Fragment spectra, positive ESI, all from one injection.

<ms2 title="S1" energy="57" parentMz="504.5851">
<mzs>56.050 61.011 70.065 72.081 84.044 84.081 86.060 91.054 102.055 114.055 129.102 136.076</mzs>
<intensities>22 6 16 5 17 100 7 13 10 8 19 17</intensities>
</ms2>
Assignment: Likely multiply charged ion. Another ion of the same compound would help confirm this. Estimated probability 0.90. The spectrum may be mixed. Retention 9.6 min.

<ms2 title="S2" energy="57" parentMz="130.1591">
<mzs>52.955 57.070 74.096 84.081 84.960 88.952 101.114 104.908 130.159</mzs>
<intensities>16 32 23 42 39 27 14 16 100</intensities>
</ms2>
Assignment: Tentative composition C8H20N+. Retention 10.6 min.

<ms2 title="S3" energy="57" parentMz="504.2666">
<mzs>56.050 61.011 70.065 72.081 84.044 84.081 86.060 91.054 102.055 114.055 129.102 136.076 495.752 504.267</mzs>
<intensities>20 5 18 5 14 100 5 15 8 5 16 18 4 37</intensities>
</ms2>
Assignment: Likely multiply charged ion. Another ion of the same compound would help confirm this. Estimated probability 0.90. The spectrum may be mixed. Retention 9.6 min.

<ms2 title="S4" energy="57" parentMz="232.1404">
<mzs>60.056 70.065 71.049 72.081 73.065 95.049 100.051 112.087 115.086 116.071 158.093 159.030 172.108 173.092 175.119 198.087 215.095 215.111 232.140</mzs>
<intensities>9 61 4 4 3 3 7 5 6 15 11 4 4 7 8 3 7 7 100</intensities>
<ann>"" "C4H8N+ (loss of C4H10N4O3)" "C4H7O+ (loss of C4H11N5O2)" "C4H10N+ (loss of C4H8N4O3)" "C4H9O+ (loss of C4H9N5O2)" "" "C3H6N3O+ (loss of C5H12N2O2)" "C5H10N3+ (loss of C3H8N2O3)" "C5H11N2O+ (loss of C3H7N3O2)" "C5H10NO2+ (loss of C3H8N4O)" "C6H12N3O2+ (loss of C2H6N2O)" "" "C7H14N3O2+ (loss of CH4N2O)" "C7H13N2O3+ (loss of CH5N3)" "C6H15N4O2+ (loss of C2H3NO)" "" "" "" "C8H18N5O3+ precursor"</ann>
</ms2>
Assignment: Tentatively Gly-Arg, N=C(N)NCCCC(NC(=O)CN)C(=O)O or a related isomer (C8H17N5O3, [M+H]+). Likely class: Carboxylic acids and derivatives. Estimated probability 0.65. Retention 9.7 min.
Chance of each structure for C8H17N5O3 [M+H]+: Gly-Arg, N=C(N)NCCCC(NC(=O)CN)C(=O)O 65%; Arginylglycine, N=C(N)NCCCC(N)C(=O)NCC(=O)O 3%; not listed 32%

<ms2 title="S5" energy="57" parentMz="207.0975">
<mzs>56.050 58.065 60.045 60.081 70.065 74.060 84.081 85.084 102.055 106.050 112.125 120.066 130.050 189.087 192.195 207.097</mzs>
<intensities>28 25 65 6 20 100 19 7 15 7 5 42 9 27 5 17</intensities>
<ann>"C3H6N+ (loss of C4H9NO5)" "C3H8N+ (loss of C4H7NO5)" "C2H6NO+ (loss of C5H9NO4)" "C3H10N+ (loss of C4H5NO5)" "C4H8N+ (loss of C3H7NO5)" "C3H8NO+ (loss of C4H7NO4)" "C5H10N+ (loss of C2H5NO5)" "" "C4H8NO2+ (loss of C3H7NO3)" "C3H8NO3+ (loss of C4H7NO2)" "" "C4H10NO3+ (loss of C3H5NO2)" "C5H8NO3+ (loss of C2H7NO2)" "C7H13N2O4+ (loss of H2O)" "" "C7H15N2O5+ precursor"</ann>
</ms2>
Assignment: [M+H]+ of C7H14N2O5; probably Serinylthreonine, CC(O)C(NC(=O)C(N)CO)C(=O)O or a near isomer. Likely class: Carboxylic acids and derivatives. Estimated probability 0.70. The spectrum may be mixed. Retention 9.2 min.
Chance of each structure for C7H14N2O5 [M+H]+: Serinylthreonine, CC(O)C(NC(=O)C(N)CO)C(=O)O 70%; not listed 30%

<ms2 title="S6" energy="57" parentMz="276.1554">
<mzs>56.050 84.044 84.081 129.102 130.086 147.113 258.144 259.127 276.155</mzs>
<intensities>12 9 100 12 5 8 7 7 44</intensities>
<ann>"C3H6N+" "C4H6NO+ (loss of C7H16N2O4)" "C5H10N+ (loss of C6H12N2O5)" "C6H13N2O+ (loss of C5H9NO4)" "C6H12NO2+ (loss of C5H10N2O3)" "C6H15N2O2+ (loss of C5H7NO3)" "" "" "C11H22N3O5+ precursor"</ann>
</ms2>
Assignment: Tentatively lysylglutamic acid, NCCCCC(N)C(=O)NC(CCC(=O)O)C(=O)O or a related isomer (C11H21N3O5, [M+H]+). Likely class: Carboxylic acids and derivatives. Estimated probability 0.53. Retention 9.8 min.
Chance of each structure for C11H21N3O5 [M+H]+: lysylglutamic acid, NCCCCC(N)C(=O)NC(CCC(=O)O)C(=O)O 53%; gamma-Glutamyllysine, NCCCCC(NC(=O)CCC(N)C(=O)O)C(=O)O 3%; not listed 44%

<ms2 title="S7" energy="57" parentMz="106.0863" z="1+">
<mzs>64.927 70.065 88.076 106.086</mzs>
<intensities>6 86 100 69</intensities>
<ann>"" "C4H8N+ (loss of 2 H2O)" "C4H10NO+ (loss of H2O)" "C4H12NO2+ precursor"</ann>
</ms2>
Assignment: [M+H]+ of C4H11NO2, probably Diethanolamine, OCCNCCO. Likely class: Organonitrogen compounds. Estimated probability 0.87. Retention 12.0 min.
Chance of each structure for C4H11NO2 [M+H]+: Diethanolamine, OCCNCCO 87%; not listed 13%

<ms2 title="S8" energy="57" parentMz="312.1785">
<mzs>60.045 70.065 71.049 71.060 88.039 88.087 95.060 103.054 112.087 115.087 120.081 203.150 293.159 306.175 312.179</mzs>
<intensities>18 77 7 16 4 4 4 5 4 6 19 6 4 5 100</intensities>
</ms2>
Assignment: Likely multiply charged ion. Another ion of the same compound would help confirm this. Estimated probability 0.90. Retention 9.3 min.

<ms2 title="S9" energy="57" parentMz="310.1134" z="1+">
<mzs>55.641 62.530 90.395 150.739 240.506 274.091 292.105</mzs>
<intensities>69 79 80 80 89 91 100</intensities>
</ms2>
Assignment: Ion formula C11H20NO9+; adduct and structure open. A better scan would help confirm this. Much of the strong signal is not assigned to this ion. Retention 9.2 min.

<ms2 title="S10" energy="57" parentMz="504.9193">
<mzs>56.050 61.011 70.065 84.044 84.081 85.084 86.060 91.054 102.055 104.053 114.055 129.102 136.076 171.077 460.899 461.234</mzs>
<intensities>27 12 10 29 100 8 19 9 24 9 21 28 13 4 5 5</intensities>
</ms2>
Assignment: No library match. No confident formula. Fragments with one fitting formula: 136.076 C8H10NO+, 129.102 C6H13N2O+, 114.055 C5H8NO2+, 102.055 C4H8NO2+, 91.054 C7H7+, 86.060 C4H8NO+, 84.081 C5H10N+, 84.044 C4H6NO+, 70.065 C4H8N+, 56.050 C3H6N+. Commonly read as 84.081 (lysine or pipecolate immonium), 84.044 (glutamate or glutamine fragment), though other structures fit. The spectrum may be mixed. Retention 9.6 min.

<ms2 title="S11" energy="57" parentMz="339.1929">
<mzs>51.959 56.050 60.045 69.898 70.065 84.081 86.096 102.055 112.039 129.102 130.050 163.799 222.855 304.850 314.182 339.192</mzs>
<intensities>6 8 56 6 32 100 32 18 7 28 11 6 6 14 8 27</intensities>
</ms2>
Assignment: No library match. Candidate ion formulas, none certain: C18H23N6O+, score 0.25. Fragments with one fitting formula: 130.050 C5H8NO3+, 129.102 C6H13N2O+, 112.039 C5H6NO2+, 102.055 C4H8NO2+, 86.096 C5H12N+, 84.081 C5H10N+, 70.065 C4H8N+, 60.045 C2H6NO+, 56.050 C3H6N+. Commonly read as 86.096 (leucine or isoleucine immonium), 84.081 (lysine or pipecolate immonium), 70.065 (proline immonium), though other structures fit. Retention 10.0 min.

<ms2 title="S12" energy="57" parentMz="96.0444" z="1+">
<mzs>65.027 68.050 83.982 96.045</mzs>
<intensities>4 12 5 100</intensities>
<ann>"C4H3N+•" "C4H6N+ (loss of CO)" "" "C5H6NO+ precursor"</ann>
</ms2>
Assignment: Likely formula C5H5NO ([M+H]+, ion C5H6NO+). Estimated probability 0.77. Retention 9.9 min.
Chance of each structure for C5H5NO [M+H]+: 1H-Pyrrole-2-carbaldehyde, O=Cc1ccc[nH]1 16%; not listed 84%

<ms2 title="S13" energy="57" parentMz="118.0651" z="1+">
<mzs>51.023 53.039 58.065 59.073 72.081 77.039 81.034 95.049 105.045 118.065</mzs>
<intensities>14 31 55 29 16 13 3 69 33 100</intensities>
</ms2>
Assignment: Ion formula C8H8N+; adduct and structure open. Retention 12.0 min.

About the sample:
Sample origin: Homo sapiens; Rickettsia parkeri
Acquired on: Thermo Q Exactive HF hybrid Orbitrap
Run details: material: A549 cells; time: 4 days; treatment: Rickettsia parkeri infection; strain: A549; genotype: Rickettsia parkeri & human
Title: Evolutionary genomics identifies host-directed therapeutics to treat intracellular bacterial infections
